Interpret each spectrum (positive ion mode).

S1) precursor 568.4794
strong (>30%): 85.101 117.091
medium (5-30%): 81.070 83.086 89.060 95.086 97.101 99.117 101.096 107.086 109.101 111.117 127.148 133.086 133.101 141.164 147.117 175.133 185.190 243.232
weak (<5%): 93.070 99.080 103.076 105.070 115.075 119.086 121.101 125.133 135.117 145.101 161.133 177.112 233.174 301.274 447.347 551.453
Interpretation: [M+NH4]+ of C30H62O8; a weak lead is CCCCCCCCCCCCOCC(C)OCC(C)OCC(C)OCC(C)OCCOCCOCCO or something close to it. RT = 11.7 min.
Fragment ions: 81.070 = C6H9+; 83.086 = C6H11+; 85.101 = C6H13+; 93.070 = C7H9+; 95.086 = C7H11+; 97.101 = C7H13+; 99.117 = C7H15+; 101.096 = C6H13O+; 103.076 = C5H11O2+; 105.070 = C8H9+; 107.086 = C8H11+; 109.101 = C8H13+; 111.117 = C8H15+; 115.075 = C6H11O2+; 117.091 = C6H13O2+; 119.086 = C9H11+; 121.101 = C9H13+; 127.148 = C9H19+; 141.164 = C10H21+; 145.101 = C11H13+; 147.117 = C11H15+; 175.133 = C9H19O3+; 185.190 = C12H25O+; 243.232 = C15H31O2+

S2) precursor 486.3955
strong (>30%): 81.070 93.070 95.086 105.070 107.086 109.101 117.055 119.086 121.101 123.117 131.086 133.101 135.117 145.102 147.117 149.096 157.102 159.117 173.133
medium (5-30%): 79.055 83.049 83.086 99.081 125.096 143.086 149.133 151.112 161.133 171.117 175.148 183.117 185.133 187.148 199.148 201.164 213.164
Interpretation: Formula candidates: C31H52NO3+ (100% of fragment height). Under C31H52NO3+: fragments: 213.164 C16H21+, 201.164 C15H21+, 199.148 C15H19+, 187.148 C14H19+, 185.133 C14H17+, 183.117 C14H15+, 175.148 C13H19+, 173.133 C13H17+, 171.117 C13H15+, 161.133 C12H17+, 159.117 C12H15+, 157.102 C12H13+, 151.112 C10H15O+, 149.133 C11H17+, 149.096 C10H13O+, 147.117 C11H15+, 145.102 C11H13+, 143.086 C11H11+, 135.117 C10H15+, 131.086 C10H11+, 125.096 C8H13O+, 123.117 C9H15+, 121.101 C9H13+, 119.086 C9H11+, 117.055 C5H9O3+, 109.101 C8H13+, 107.086 C8H11+, 105.070 C8H9+, 99.081 C6H11O+, 95.086 C7H11+, 93.070 C7H9+, 83.086 C6H11+, 83.049 C5H7O+, 81.070 C6H9+, 79.055 C6H7+. RT = 11.7 min

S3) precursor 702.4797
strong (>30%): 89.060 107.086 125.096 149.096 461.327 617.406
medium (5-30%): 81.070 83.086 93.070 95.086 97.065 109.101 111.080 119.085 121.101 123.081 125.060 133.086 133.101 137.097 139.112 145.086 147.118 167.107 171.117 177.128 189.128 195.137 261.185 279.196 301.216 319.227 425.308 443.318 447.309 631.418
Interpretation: [M+NH4]+ of C37H64O11; a weak lead is CCC1(C2OC(C3OC(O)(CO)C(C)CC3C)CC2C)CCC(C2(C)CCC3(CC(OC)C(C)C(C(C)C(OC)C(C)C(=O)O)O3)O2)O1 or something close to it. RT = 11.7 min.
Fragment ions: 81.070 = C6H9+; 83.086 = C6H11+; 93.070 = C7H9+; 95.086 = C7H11+; 97.065 = C6H9O+; 107.086 = C8H11+; 109.101 = C8H13+; 111.080 = C7H11O+; 119.085 = C9H11+; 121.101 = C9H13+; 123.081 = C8H11O+; 125.060 = C7H9O2+; 125.096 = C8H13O+; 137.097 = C9H13O+; 139.112 = C9H15O+; 145.086 = C7H13O3+; 147.118 = C11H15+; 149.096 = C10H13O+; 167.107 = C10H15O2+; 171.117 = C13H15+; 177.128 = C12H17O+; 189.128 = C13H17O+; 195.137 = C12H19O2+; 261.185 = C17H25O2+; 279.196 = C17H27O3+; 301.216 = C20H29O2+; 319.227 = C20H31O3+; 617.406 = C36H57O8+

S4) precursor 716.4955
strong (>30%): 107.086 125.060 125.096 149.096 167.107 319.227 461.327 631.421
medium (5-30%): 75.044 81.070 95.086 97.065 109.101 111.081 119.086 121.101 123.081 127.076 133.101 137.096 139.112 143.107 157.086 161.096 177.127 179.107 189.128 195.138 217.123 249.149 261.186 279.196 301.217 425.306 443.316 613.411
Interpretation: The ion is C38H70NO11+. RT = 11.7 min.
Fragment ions: 75.044 = C3H7O2+; 81.070 = C6H9+; 95.086 = C7H11+; 97.065 = C6H9O+; 107.086 = C8H11+; 109.101 = C8H13+; 111.081 = C7H11O+; 119.086 = C9H11+; 121.101 = C9H13+; 123.081 = C8H11O+; 125.060 = C7H9O2+; 125.096 = C8H13O+; 127.076 = C7H11O2+; 137.096 = C9H13O+; 139.112 = C9H15O+; 143.107 = C8H15O2+; 149.096 = C10H13O+; 157.086 = C8H13O3+; 161.096 = C11H13O+; 167.107 = C10H15O2+; 177.127 = C12H17O+; 179.107 = C11H15O2+; 189.128 = C13H17O+; 195.138 = C12H19O2+; 217.123 = C14H17O2+; 249.149 = C15H21O3+; 261.186 = C17H25O2+; 279.196 = C17H27O3+; 301.217 = C20H29O2+; 319.227 = C20H31O3+; 613.411 = C37H57O7+; 631.421 = C37H59O8+

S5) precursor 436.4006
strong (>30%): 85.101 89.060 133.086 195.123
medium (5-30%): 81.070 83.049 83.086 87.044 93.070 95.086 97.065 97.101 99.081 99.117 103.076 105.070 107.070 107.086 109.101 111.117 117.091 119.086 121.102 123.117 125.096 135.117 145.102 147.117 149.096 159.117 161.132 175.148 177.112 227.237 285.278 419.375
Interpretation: Ion formula probably C24H54NO5+. RT = 11.8 min.
Chance of each structure for C24H50O5 [M+NH4]+: 2-[2-[2-(2-hexadecoxyethoxy)ethoxy]ethoxy]ethanol, CCCCCCCCCCCCCCCCOCCOCCOCCOCCO (38%); something else (62%)
Fragment ions: 81.070 = C6H9+; 83.049 = C5H7O+; 83.086 = C6H11+; 85.101 = C6H13+; 87.044 = C4H7O2+; 93.070 = C7H9+; 95.086 = C7H11+; 97.065 = C6H9O+; 97.101 = C7H13+; 99.081 = C6H11O+; 99.117 = C7H15+; 103.076 = C5H11O2+; 105.070 = C8H9+; 107.070 = C4H11O3+; 107.086 = C8H11+; 109.101 = C8H13+; 111.117 = C8H15+; 117.091 = C6H13O2+; 119.086 = C9H11+; 121.102 = C9H13+; 123.117 = C9H15+; 125.096 = C8H13O+; 135.117 = C10H15+; 145.102 = C11H13+; 147.117 = C11H15+; 149.096 = C10H13O+; 159.117 = C12H15+; 161.132 = C12H17+; 175.148 = C13H19+; 195.123 = C8H19O5+; 227.237 = C15H31O+

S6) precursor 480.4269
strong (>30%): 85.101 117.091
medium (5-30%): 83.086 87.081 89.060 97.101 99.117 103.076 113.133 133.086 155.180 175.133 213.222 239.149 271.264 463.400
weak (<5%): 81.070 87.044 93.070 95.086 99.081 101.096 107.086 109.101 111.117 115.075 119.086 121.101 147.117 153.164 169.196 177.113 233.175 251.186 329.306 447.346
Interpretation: Likely formula C26H54O6 ([M+NH4]+, ion C26H58NO6+). Class: Organooxygen compounds. RT = 11.8 min.
Chance of each structure for C26H54O6 [M+NH4]+: CCCCCCCCCCCCOCCOCC(C)OCC(C)OCC(C)OCC(C)O (in silico) (10%); something else (90%)
Fragment ions: 83.086 = C6H11+; 85.101 = C6H13+; 87.081 = C5H11O+; 97.101 = C7H13+; 99.117 = C7H15+; 103.076 = C5H11O2+; 111.117 = C8H15+; 113.133 = C8H17+; 117.091 = C6H13O2+; 155.180 = C11H23+; 175.133 = C9H19O3+; 213.222 = C14H29O+; 239.149 = C10H23O6+; 463.400 = C26H55O6+

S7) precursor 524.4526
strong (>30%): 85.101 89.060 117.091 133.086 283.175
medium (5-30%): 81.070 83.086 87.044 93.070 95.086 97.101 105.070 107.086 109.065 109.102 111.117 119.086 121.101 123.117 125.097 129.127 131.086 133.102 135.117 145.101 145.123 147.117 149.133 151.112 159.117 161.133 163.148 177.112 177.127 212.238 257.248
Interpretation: Likely formula C28H58O7 ([M+NH4]+, ion C28H62NO7+). RT = 11.8 min.
Chance of each structure for C28H58O7 [M+NH4]+: CCCCCCCCCCCCCCCCOCCOCCOCCOCCOCCOCCO (48%); something else (52%)
Fragment ions: 81.070 = C6H9+; 83.086 = C6H11+; 85.101 = C6H13+; 87.044 = C4H7O2+; 93.070 = C7H9+; 95.086 = C7H11+; 97.101 = C7H13+; 105.070 = C8H9+; 107.086 = C8H11+; 109.065 = C7H9O+; 109.102 = C8H13+; 111.117 = C8H15+; 117.091 = C6H13O2+; 119.086 = C9H11+; 121.101 = C9H13+; 123.117 = C9H15+; 125.097 = C8H13O+; 129.127 = C8H17O+; 131.086 = C10H11+; 135.117 = C10H15+; 145.101 = C11H13+; 145.123 = C8H17O2+; 147.117 = C11H15+; 149.133 = C11H17+; 151.112 = C10H15O+; 159.117 = C12H15+; 161.133 = C12H17+; 163.148 = C12H19+; 212.238 = C14H30N+; 257.248 = C16H33O2+; 283.175 = C12H27O7+

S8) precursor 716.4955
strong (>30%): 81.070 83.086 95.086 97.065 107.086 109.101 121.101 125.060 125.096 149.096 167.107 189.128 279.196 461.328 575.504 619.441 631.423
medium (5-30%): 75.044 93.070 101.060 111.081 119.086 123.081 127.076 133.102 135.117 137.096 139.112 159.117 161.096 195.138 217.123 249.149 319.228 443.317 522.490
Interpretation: The ion is C38H70NO11+. RT = 11.9 min.
Fragment ions: 75.044 = C3H7O2+; 81.070 = C6H9+; 83.086 = C6H11+; 93.070 = C7H9+; 95.086 = C7H11+; 97.065 = C6H9O+; 101.060 = C5H9O2+; 107.086 = C8H11+; 109.101 = C8H13+; 111.081 = C7H11O+; 119.086 = C9H11+; 121.101 = C9H13+; 123.081 = C8H11O+; 125.060 = C7H9O2+; 125.096 = C8H13O+; 127.076 = C7H11O2+; 135.117 = C10H15+; 137.096 = C9H13O+; 139.112 = C9H15O+; 149.096 = C10H13O+; 159.117 = C12H15+; 161.096 = C11H13O+; 167.107 = C10H15O2+; 189.128 = C13H17O+; 195.138 = C12H19O2+; 217.123 = C14H17O2+; 249.149 = C15H21O3+; 279.196 = C17H27O3+; 319.228 = C20H31O3+; 522.490 = C33H64NO3+; 575.504 = C37H67O4+; 631.423 = C37H59O8+

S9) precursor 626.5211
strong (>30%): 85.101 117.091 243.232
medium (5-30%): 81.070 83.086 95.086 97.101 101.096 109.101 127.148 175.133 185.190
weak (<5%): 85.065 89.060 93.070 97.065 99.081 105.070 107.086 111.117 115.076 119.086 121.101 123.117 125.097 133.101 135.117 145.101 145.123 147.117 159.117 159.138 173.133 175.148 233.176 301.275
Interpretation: [M+NH4]+ of C33H68O9; a weak lead is CCCCCCCCCCCCOCC(C)OCC(C)OCC(C)OCC(C)OCC(C)OCCOCCOCCO or something close to it. A better scan would help confirm this. RT = 11.9 min.
Fragment ions: 81.070 = C6H9+; 83.086 = C6H11+; 85.101 = C6H13+; 95.086 = C7H11+; 97.101 = C7H13+; 99.081 = C6H11O+; 101.096 = C6H13O+; 107.086 = C8H11+; 109.101 = C8H13+; 111.117 = C8H15+; 117.091 = C6H13O2+; 121.101 = C9H13+; 127.148 = C9H19+; 175.133 = C9H19O3+; 185.190 = C12H25O+; 243.232 = C15H31O2+; 301.275 = C18H37O3+

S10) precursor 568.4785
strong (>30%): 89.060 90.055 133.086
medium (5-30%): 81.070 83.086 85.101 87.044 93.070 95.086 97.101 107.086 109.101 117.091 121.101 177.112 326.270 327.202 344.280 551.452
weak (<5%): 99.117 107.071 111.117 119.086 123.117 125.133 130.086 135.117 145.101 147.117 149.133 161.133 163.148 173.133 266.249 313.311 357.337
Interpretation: Ion formula probably C30H66NO8+. RT = 11.9 min.
Fragment ions: 81.070 = C6H9+; 83.086 = C6H11+; 85.101 = C6H13+; 87.044 = C4H7O2+; 93.070 = C7H9+; 95.086 = C7H11+; 97.101 = C7H13+; 107.086 = C8H11+; 109.101 = C8H13+; 111.117 = C8H15+; 117.091 = C6H13O2+; 121.101 = C9H13+; 135.117 = C10H15+; 327.202 = C14H31O8+; 551.452 = C30H63O8+

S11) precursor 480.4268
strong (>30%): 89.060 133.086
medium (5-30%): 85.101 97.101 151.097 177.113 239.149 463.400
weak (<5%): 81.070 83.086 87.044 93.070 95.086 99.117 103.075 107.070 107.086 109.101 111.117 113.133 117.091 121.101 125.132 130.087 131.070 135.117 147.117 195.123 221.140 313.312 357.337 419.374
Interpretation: [M+NH4]+ of C26H54O6; a weak lead is 2-[2-[2-[2-(2-hexadecoxyethoxy)ethoxy]ethoxy]ethoxy]ethanol, CCCCCCCCCCCCCCCCOCCOCCOCCOCCOCCO or something close to it. RT = 11.9 min.
Chance of each structure for C26H54O6 [M+NH4]+: 2-[2-[2-[2-(2-hexadecoxyethoxy)ethoxy]ethoxy]ethoxy]ethanol, CCCCCCCCCCCCCCCCOCCOCCOCCOCCOCCO (69%); something else (31%)
Fragment ions: 83.086 = C6H11+; 85.101 = C6H13+; 97.101 = C7H13+; 151.097 = C6H15O4+; 239.149 = C10H23O6+; 463.400 = C26H55O6+

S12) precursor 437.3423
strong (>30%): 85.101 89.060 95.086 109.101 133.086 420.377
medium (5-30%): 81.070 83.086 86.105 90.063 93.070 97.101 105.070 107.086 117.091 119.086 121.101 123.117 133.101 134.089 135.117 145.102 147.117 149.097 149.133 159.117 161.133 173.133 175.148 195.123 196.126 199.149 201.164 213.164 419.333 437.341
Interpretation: Ion formula probably C30H45O2+. RT = 11.9 min.
Fragment ions: 81.070 = C6H9+; 83.086 = C6H11+; 85.101 = C6H13+; 93.070 = C7H9+; 95.086 = C7H11+; 97.101 = C7H13+; 105.070 = C8H9+; 107.086 = C8H11+; 109.101 = C8H13+; 117.091 = C6H13O2+; 119.086 = C9H11+; 121.101 = C9H13+; 123.117 = C9H15+; 135.117 = C10H15+; 145.102 = C11H13+; 147.117 = C11H15+; 149.097 = C10H13O+; 149.133 = C11H17+; 159.117 = C12H15+; 161.133 = C12H17+; 173.133 = C13H17+; 175.148 = C13H19+; 199.149 = C15H19+; 201.164 = C15H21+; 213.164 = C16H21+; 437.341 = C30H45O2+ (precursor)

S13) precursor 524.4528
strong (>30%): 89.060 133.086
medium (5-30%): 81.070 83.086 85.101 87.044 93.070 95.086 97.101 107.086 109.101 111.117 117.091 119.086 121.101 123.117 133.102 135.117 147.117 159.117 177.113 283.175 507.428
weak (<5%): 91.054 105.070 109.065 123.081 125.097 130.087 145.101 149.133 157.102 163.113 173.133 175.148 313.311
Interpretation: [M+NH4]+ of C28H58O7; a weak lead is CCCCCCCCCCCCCCCCOCCOCCOCCOCCOCCOCCO or something close to it. RT = 11.9 min.
Chance of each structure for C28H58O7 [M+NH4]+: CCCCCCCCCCCCCCCCOCCOCCOCCOCCOCCOCCO (53%); something else (47%)
Fragment ions: 81.070 = C6H9+; 83.086 = C6H11+; 85.101 = C6H13+; 87.044 = C4H7O2+; 93.070 = C7H9+; 95.086 = C7H11+; 97.101 = C7H13+; 105.070 = C8H9+; 107.086 = C8H11+; 109.101 = C8H13+; 111.117 = C8H15+; 117.091 = C6H13O2+; 119.086 = C9H11+; 121.101 = C9H13+; 123.117 = C9H15+; 135.117 = C10H15+; 145.101 = C11H13+; 147.117 = C11H15+; 159.117 = C12H15+; 283.175 = C12H27O7+; 507.428 = C28H59O7+

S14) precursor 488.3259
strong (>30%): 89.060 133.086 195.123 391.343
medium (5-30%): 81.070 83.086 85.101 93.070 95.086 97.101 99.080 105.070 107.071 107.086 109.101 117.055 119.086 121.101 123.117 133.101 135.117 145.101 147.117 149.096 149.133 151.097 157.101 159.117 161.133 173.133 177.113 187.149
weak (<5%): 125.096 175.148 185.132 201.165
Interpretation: [M+NH4]+ of C22H46O8S; a weak lead is CCCCCCCCCCCCCCOCCOCCOCCOCCOS(=O)(=O)O or something close to it. RT = 12.0 min.
Chance of each structure for C22H46O8S [M+NH4]+: CCCCCCCCCCCCCCOCCOCCOCCOCCOS(=O)(=O)O (61%); something else (39%)
Fragment ions: 81.070 = C6H9+; 83.086 = C6H11+; 85.101 = C6H13+; 89.060 = C4H9O2+; 93.070 = C7H9+; 95.086 = C7H11+; 97.101 = C7H13+; 99.080 = C6H11O+; 105.070 = C8H9+; 107.071 = C4H11O3+; 107.086 = C8H11+; 109.101 = C8H13+; 117.055 = C5H9O3+; 119.086 = C9H11+; 121.101 = C9H13+; 123.117 = C9H15+; 125.096 = C8H13O+; 135.117 = C10H15+; 145.101 = C11H13+; 147.117 = C11H15+; 149.096 = C10H13O+; 149.133 = C11H17+; 151.097 = C6H15O4+; 157.101 = C12H13+; 159.117 = C12H15+; 161.133 = C12H17+; 173.133 = C13H17+; 175.148 = C13H19+; 177.113 = C8H17O4+; 185.132 = C14H17+; 187.149 = C14H19+; 195.123 = C8H19O5+; 201.165 = C15H21+; 391.343 = C22H47O5+

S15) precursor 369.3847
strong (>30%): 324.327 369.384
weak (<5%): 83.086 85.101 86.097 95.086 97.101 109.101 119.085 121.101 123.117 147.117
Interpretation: [M+H]+ of C23H48N2O; probably Stearamidopropyl dimethylamine, CCCCCCCCCCCCCCCCCC(=O)NCCCN(C)C or a near isomer. Class: Fatty Acyls. RT = 12.0 min.
Chance of each structure for C23H48N2O [M+H]+: Stearamidopropyl dimethylamine, CCCCCCCCCCCCCCCCCC(=O)NCCCN(C)C (81%); something else (19%)
Fragment ions: 324.327 = C21H42NO+; 369.384 = C23H49N2O+ (precursor)

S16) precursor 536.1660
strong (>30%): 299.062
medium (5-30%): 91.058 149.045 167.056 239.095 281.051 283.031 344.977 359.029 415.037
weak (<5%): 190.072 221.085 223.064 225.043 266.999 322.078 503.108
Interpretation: Likely siloxane background ion. RT = 12.0 min

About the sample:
Source given for the study: environmental samples
Acquired on: Q Exactive
Sample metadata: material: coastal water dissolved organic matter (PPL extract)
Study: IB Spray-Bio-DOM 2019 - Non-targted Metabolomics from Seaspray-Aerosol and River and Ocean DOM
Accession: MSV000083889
